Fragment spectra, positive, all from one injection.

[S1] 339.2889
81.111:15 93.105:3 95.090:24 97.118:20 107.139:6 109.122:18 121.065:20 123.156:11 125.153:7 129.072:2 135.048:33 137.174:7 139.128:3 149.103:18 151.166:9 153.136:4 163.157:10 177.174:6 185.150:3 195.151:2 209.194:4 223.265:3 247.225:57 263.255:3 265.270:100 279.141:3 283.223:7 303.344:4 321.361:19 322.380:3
The ion is C21H39O3+. A better scan would help confirm this. Much of the strong signal is not assigned to this ion. Observed at 1346 s.

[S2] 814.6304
184.051:100[C12H8O2+•] 185.048:11
Likely formula C46H89NO8P ([M]+, ion C46H89NO8P+). (p = 0.78). Observed at 1347 s.

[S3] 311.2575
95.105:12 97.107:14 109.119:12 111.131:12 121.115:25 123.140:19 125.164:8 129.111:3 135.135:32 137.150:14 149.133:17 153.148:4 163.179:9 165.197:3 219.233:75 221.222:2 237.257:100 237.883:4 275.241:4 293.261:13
The ion is C19H35O3+. A better scan would help confirm this. Observed at 1348 s.

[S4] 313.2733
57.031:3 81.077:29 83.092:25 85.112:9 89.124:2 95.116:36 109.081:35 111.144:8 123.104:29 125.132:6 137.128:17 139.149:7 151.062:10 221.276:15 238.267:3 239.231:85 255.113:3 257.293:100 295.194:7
Best ion formula, uncertain: C19H37O3+. A better scan would help confirm this. Much of the strong signal is not assigned to this ion. Observed at 1350 s.

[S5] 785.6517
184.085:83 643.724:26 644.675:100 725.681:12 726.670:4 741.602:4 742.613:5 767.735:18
The ion is C45H90N2O6P+. A better scan would help confirm this. Observed at 1357 s.

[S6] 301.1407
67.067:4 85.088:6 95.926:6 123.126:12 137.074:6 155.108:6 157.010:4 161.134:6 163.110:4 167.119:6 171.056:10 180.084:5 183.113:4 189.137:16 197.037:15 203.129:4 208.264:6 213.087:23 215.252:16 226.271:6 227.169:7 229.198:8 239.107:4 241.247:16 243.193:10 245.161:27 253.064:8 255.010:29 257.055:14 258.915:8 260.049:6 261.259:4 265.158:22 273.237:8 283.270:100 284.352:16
The ion is C16H22NaO4+. This ion alone may not settle the call. Much of the strong signal is not assigned to this ion. Observed at 1365 s.

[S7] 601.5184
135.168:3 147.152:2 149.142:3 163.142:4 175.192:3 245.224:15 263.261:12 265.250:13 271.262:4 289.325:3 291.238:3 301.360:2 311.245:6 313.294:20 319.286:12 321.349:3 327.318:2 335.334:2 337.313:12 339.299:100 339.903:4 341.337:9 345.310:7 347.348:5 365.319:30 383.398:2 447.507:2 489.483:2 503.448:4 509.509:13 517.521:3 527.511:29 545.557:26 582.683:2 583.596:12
Best ion formula, uncertain: C39H69O4+. Much of the strong signal is not assigned to this ion. Observed at 1370 s.

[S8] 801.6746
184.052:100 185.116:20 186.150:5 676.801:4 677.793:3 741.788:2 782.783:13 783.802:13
Best ion formula, uncertain: C46H92N2O6P+. What was isolated is the M+2 isotope of that ion. (p = 0.61). Observed at 1371 s.

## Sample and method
Sample origin: Homo sapiens
Instrument: LTQ Orbitrap Velos
Study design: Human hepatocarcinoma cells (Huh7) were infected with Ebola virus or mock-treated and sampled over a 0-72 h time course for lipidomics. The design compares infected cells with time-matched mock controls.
Run details: method: lipidomics LC-MS/MS positive mode, LTQ Orbitrap Velos; time: 24 h; extract: chloroform/methanol lipid phase (MPLEx); material: hepatocarcinoma cell line cells; treatment: mock infection (no virus)
Title: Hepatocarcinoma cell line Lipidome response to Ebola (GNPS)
